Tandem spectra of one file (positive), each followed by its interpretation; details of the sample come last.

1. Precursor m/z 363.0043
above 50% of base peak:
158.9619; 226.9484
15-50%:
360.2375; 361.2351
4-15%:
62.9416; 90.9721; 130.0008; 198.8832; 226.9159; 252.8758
Reads as inorganic or metal-containing ion. This scan alone may not settle the call. Elutes at 10.9 min.

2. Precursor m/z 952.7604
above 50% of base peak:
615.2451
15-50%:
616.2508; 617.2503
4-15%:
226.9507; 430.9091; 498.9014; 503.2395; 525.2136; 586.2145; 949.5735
Tentative composition C57H103NNaO8+. This ion alone may not settle the call. Some main peaks are unassigned, so the spectrum may be mixed. Elutes at 11.4 min.

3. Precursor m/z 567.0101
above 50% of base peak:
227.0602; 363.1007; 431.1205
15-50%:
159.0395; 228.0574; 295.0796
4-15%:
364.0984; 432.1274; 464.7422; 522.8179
Reads as inorganic or metal-containing ion. This scan alone may not settle the call. Elutes at 12.2 min.

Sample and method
Sample origin: Cyanobacteria
Mass spectrometer: maXis
Preparation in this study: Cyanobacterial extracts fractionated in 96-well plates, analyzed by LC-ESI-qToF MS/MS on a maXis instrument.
This injection: method: LC-ESI-qToF MS/MS, maXis
Title: Cyanobacteria
